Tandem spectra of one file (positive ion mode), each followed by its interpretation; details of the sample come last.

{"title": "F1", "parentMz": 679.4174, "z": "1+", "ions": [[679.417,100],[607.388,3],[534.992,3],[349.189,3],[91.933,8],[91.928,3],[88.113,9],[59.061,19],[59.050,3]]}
Fragments with one fitting formula: 88.113 C5H14N+, 59.061 C2H7N2+, 59.050 C3H7O+. Elutes at 389 s.

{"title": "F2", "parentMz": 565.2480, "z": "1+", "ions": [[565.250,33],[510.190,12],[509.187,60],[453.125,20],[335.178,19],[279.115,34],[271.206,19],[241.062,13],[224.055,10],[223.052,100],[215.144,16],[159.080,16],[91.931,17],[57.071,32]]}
Tentative composition C29H43O7P2+. Estimated probability 0.57. Elutes at 407 s.
Annotated peaks: 57.071 C4H9+ | 159.080 C11H11O+ | 215.144 C15H19O+ | 241.062 C11H14O4P+ | 271.206 C19H27O+ | 453.125 C21H27O7P2+ loss of C8H16 | 509.187 C25H35O7P2+ loss of C4H8 | 565.250 precursor

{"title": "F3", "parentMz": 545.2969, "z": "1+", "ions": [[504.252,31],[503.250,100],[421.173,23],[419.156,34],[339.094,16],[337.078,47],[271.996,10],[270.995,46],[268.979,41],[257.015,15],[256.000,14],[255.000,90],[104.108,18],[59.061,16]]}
Losses from the precursor: C3H6 to 503.250. Fragments with one fitting formula: 104.108 C5H14NO+, 59.061 C2H7N2+. Elutes at 408 s.

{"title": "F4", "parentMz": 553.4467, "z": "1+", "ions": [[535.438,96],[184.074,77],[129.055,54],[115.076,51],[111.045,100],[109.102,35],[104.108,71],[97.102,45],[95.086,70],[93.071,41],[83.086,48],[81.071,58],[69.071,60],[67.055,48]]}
Losses from the precursor: H2O to 535.438. Fragments with one fitting formula: 109.102 C8H13+, 104.108 C5H14NO+, 97.102 C7H13+, 95.086 C7H11+, 93.071 C7H9+, 83.086 C6H11+, 81.071 C6H9+, 69.071 C5H9+, 67.055 C5H7+. Elutes at 404 s.

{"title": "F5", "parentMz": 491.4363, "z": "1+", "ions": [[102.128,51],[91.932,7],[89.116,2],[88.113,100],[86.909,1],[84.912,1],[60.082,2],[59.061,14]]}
Formula candidates: C34H55N2+ (78% of fragment height). Under C34H55N2+: assigned ions: 102.128 C6H16N+, 88.113 C5H14N+, 59.061 C2H7N2+. Elutes at 378 s.

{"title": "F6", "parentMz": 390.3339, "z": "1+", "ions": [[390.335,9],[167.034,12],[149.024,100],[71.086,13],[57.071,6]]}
Ion formula C23H45NNaO2+; adduct and structure open. Another ion of the same compound would help confirm this. Elutes at 372 s.

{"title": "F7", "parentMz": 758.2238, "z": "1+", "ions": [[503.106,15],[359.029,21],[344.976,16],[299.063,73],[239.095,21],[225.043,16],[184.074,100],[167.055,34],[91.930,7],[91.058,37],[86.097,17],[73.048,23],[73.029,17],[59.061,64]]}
Likely siloxane background ion. Estimated probability 0.95. Elutes at 378 s.

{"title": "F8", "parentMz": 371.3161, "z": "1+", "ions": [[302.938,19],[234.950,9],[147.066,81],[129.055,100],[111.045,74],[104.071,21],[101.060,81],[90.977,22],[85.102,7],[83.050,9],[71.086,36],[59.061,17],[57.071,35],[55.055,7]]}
Likely Di(2-ethylhexyl) adipate, CCCCC(CC)COC(=O)CCCCC(=O)OCC(CC)CCCC or a close isomer (C22H42O4, [M+H]+). Estimated probability 0.87. Elutes at 417 s.
Chance of each structure for C22H42O4 [M+H]+: 0.43 Di(2-ethylhexyl) adipate, CCCCC(CC)COC(=O)CCCCC(=O)OCC(CC)CCCC | 0.57 none of these
Annotated peaks: 55.055 C4H7+ | 57.071 C4H9+ | 71.086 C5H11+ | 83.050 C5H7O+ | 85.102 C6H13+ | 101.060 C5H9O2+ | 111.045 C6H7O2+ | 129.055 C6H9O3+ | 147.066 C6H11O4+

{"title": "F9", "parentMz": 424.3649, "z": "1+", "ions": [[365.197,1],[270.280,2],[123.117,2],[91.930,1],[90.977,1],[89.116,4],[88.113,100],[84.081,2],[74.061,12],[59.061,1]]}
Fragments with one fitting formula: 88.113 C5H14N+, 74.061 C3H8NO+. Elutes at 382 s.

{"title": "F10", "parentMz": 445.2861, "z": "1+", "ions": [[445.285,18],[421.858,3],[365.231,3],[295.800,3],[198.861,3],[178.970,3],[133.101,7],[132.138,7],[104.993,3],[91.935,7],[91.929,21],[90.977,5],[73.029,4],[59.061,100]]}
Fragments with one fitting formula: 132.138 C7H18NO+, 59.061 C2H7N2+. Formula candidates: C29H37N2O2+ (49% of fragment height). Elutes at 374 s.

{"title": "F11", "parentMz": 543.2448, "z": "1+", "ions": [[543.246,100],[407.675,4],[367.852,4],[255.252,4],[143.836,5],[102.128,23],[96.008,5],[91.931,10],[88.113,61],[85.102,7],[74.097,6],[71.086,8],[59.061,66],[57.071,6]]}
Fragments with one fitting formula: 102.128 C6H16N+, 96.008 C4H2NO2+, 88.113 C5H14N+, 85.102 C6H13+, 74.097 C4H12N+, 71.086 C5H11+, 59.061 C2H7N2+, 57.071 C4H9+. Elutes at 360 s.

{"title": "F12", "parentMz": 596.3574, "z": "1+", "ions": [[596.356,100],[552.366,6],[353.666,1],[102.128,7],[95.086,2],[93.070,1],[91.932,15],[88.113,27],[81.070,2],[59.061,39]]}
Fragments with one fitting formula: 102.128 C6H16N+, 88.113 C5H14N+, 59.061 C2H7N2+. Elutes at 389 s.

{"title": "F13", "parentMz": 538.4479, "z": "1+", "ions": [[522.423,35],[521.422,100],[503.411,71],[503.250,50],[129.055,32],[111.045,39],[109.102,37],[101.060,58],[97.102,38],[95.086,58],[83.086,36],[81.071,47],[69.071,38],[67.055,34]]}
Tentative composition C32H60NO5+. This scan alone may not settle the call. Estimated probability 0.74. Elutes at 406 s.
Annotated peaks: 67.055 C5H7+ | 69.071 C5H9+ | 81.071 C6H9+ | 83.086 C6H11+ | 95.086 C7H11+ | 97.102 C7H13+ | 101.060 C5H9O2+ | 109.102 C8H13+ | 111.045 C6H7O2+ | 129.055 C6H9O3+ | 503.411 C32H55O4+ loss of H2O + NH3 | 521.422 C32H57O5+ loss of NH3

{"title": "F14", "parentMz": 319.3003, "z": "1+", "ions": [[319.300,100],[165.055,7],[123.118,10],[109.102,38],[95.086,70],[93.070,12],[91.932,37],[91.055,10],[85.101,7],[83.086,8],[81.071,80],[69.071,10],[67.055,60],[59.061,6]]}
Ion C22H39O+, likely [M+H]+ of C22H38O; structure open. Estimated probability 0.79. Elutes at 368 s.
Chance of each structure for C22H38O [M+H]+: 0.22 docosa-13,16,19-trienal, CCC=CCC=CCC=CCCCCCCCCCCCC=O | 0.78 none of these
Annotated peaks: 67.055 C5H7+ | 69.071 C5H9+ | 81.071 C6H9+ | 83.086 C6H11+ | 85.101 C6H13+ | 91.055 C7H7+ | 93.070 C7H9+ | 95.086 C7H11+ | 109.102 C8H13+ | 123.118 C9H15+ loss of C13H24O | 319.300 precursor

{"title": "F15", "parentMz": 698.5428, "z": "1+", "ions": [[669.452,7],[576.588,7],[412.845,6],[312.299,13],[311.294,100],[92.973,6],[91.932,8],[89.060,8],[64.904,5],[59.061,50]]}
Tentatively CCCCCCCCCCCCCCCCCC(=O)OCCOCCOCCOCCOCCOCCOCCOCCOCCO or a related isomer (C36H72O11, [M+NH4]+). Estimated probability 0.60. Elutes at 379 s.
Chance of each structure for C36H72O11 [M+NH4]+: 0.60 CCCCCCCCCCCCCCCCCC(=O)OCCOCCOCCOCCOCCOCCOCCOCCOCCO | 0.40 none of these
Annotated peaks: 89.060 C4H9O2+ | 311.294 C20H39O2+

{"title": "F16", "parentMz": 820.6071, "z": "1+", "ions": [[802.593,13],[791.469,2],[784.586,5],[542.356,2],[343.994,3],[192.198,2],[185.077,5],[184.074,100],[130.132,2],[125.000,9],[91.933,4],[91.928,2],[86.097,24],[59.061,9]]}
Fragments with one fitting formula: 86.097 C5H12N+, 59.061 C2H7N2+. Elutes at 414 s.

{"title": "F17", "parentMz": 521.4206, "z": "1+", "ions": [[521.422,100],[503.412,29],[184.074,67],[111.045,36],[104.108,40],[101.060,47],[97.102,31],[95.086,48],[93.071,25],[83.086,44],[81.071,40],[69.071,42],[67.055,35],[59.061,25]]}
Losses from the precursor: H2O to 503.412. Fragments with one fitting formula: 104.108 C5H14NO+, 97.102 C7H13+, 95.086 C7H11+, 93.071 C7H9+, 83.086 C6H11+, 81.071 C6H9+, 69.071 C5H9+, 67.055 C5H7+, 59.061 C2H7N2+. Elutes at 396 s.

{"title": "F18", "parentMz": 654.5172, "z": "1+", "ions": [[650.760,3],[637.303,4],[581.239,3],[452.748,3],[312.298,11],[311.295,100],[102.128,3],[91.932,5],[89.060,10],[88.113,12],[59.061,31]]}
Fragments with one fitting formula: 89.060 C4H9O2+, 88.113 C5H14N+, 59.061 C2H7N2+. Elutes at 384 s.

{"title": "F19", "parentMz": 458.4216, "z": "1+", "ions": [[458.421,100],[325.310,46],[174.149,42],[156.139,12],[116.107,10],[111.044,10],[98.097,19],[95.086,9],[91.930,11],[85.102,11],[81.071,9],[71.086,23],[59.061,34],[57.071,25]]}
Tentative composition C27H56NO4+. This scan alone may not settle the call. Estimated probability 0.75. Elutes at 389 s.
Annotated peaks: 57.071 C4H9+ | 71.086 C5H11+ | 81.071 C6H9+ | 85.102 C6H13+ | 95.086 C7H11+ | 98.097 C6H12N+ | 111.044 C6H7O2+ | 116.107 C6H14NO+ | 156.139 C9H18NO+ | 174.149 C9H20NO2+ | 325.310 C21H41O2+ loss of C6H15NO2 | 458.421 precursor

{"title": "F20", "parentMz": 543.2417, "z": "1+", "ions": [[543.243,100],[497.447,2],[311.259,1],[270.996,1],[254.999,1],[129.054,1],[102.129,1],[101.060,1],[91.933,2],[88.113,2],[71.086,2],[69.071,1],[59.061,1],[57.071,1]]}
Fragments with one fitting formula: 102.129 C6H16N+, 88.113 C5H14N+, 71.086 C5H11+, 69.071 C5H9+, 59.061 C2H7N2+, 57.071 C4H9+. Elutes at 408 s.

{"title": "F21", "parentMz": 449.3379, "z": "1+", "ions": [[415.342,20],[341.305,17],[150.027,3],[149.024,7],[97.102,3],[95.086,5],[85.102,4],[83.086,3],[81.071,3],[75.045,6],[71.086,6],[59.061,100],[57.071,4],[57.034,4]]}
Formula candidates: C26H45N2O4+ (87% of fragment height). The first would be C26H44N2O4 as [M+H]+. Under C26H45N2O4+: fragments: 341.305 C21H41O3+, 149.024 C8H5O3+, 95.086 C7H11+, 85.102 C6H13+, 75.045 C3H7O2+, 71.086 C5H11+, 59.061 C2H7N2+, 57.071 C4H9+. Elutes at 368 s.

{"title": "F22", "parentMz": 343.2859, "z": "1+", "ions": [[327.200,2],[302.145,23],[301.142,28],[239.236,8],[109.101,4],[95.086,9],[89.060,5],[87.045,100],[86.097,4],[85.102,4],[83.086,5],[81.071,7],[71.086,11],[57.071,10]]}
Ion C20H39O4+, likely [M+H]+ of C20H38O4; structure open. Likely class: Fatty Acyls. Estimated probability 0.82. Elutes at 360 s.
Chance of each structure for C20H38O4 [M+H]+: 0.17 2-acetyloxyethyl hexadecanoate, CCCCCCCCCCCCCCCC(=O)OCCOC(C)=O (in silico) | 0.83 none of these
Annotated peaks: 57.071 C4H9+ | 71.086 C5H11+ | 81.071 C6H9+ | 83.086 C6H11+ | 85.102 C6H13+ | 87.045 C4H7O2+ | 95.086 C7H11+ | 109.101 C8H13+

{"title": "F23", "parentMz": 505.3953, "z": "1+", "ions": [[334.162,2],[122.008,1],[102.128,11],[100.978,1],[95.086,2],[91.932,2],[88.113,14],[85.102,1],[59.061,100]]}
Fragments with one fitting formula: 102.128 C6H16N+, 88.113 C5H14N+, 59.061 C2H7N2+. Elutes at 380 s.

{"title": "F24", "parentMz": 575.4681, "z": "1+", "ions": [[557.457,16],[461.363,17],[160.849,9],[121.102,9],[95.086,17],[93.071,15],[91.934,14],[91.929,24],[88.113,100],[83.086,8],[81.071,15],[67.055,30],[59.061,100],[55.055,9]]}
Tentative composition C36H63O5+. This scan alone may not settle the call. Much of the strong signal is not assigned to this ion. Elutes at 415 s.

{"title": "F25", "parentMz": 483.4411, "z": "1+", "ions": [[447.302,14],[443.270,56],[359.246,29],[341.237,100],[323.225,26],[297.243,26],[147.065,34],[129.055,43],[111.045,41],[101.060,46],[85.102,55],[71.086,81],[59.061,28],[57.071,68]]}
Ion C30H59O4+, likely [M+H]+ of C30H58O4; structure open. Estimated probability 0.97. Elutes at 398 s.
Chance of each structure for C30H58O4 [M+H]+: 0.17 bis(10-methylundecyl) hexanedioate, CC(C)CCCCCCCCCOC(=O)CCCCC(=O)OCCCCCCCCCC(C)C | 0.15 didodecyl hexanedioate, CCCCCCCCCCCCOC(=O)CCCCC(=O)OCCCCCCCCCCCC | 0.05 bis(2-ethyldecyl) hexanedioate, CCCCCCCCC(CC)COC(=O)CCCCC(=O)OCC(CC)CCCCCCCC | 0.04 bis(2-butyloctyl) hexanedioate, CCCCCCC(CCCC)COC(=O)CCCCC(=O)OCC(CCCC)CCCCCC | 0.59 none of these
Annotated peaks: 57.071 C4H9+ | 71.086 C5H11+ | 85.102 C6H13+ | 101.060 C5H9O2+ | 111.045 C6H7O2+ | 129.055 C6H9O3+ | 147.065 C6H11O4+ | 297.243 C18H33O3+ loss of C12H26O

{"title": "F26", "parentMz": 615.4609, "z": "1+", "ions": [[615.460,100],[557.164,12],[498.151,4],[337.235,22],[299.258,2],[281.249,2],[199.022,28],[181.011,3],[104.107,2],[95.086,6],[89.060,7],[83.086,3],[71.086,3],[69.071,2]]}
Tentative composition C36H64NaO6+. This scan alone may not settle the call. Estimated probability 0.71. Elutes at 403 s.
Annotated peaks: 69.071 C5H9+ | 71.086 C5H11+ | 83.086 C6H11+ | 95.086 C7H11+ | 181.011 C6H6NaO5+ | 199.022 C6H8NaO6+ | 281.249 C18H33O2+ | 299.258 C18H35O3+ | 337.235 C18H34NaO4+ | 615.460 precursor

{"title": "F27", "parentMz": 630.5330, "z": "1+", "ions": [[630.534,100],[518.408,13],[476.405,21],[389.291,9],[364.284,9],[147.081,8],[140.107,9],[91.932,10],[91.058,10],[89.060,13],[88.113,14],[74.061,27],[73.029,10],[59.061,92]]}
Fragments with one fitting formula: 89.060 C4H9O2+, 88.113 C5H14N+, 74.061 C3H8NO+, 73.029 C3H5O2+, 59.061 C2H7N2+. Elutes at 355 s.

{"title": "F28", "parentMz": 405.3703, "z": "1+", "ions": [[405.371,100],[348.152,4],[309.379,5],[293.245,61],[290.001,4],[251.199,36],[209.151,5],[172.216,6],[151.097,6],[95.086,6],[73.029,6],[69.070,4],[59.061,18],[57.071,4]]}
Fragments with one fitting formula: 95.086 C7H11+, 73.029 C3H5O2+, 69.070 C5H9+, 59.061 C2H7N2+, 57.071 C4H9+. Formula candidates: C22H49N2O4+ (77% of fragment height). Elutes at 413 s.

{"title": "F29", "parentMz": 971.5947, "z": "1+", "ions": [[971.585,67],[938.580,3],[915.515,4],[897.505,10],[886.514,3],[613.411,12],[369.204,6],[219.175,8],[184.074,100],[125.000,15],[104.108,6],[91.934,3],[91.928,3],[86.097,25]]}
Fragments with one fitting formula: 104.108 C5H14NO+, 86.097 C5H12N+. Elutes at 401 s.

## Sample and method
Sample origin: Homo sapiens
Mass spectrometer: Q-Exactive
Preparation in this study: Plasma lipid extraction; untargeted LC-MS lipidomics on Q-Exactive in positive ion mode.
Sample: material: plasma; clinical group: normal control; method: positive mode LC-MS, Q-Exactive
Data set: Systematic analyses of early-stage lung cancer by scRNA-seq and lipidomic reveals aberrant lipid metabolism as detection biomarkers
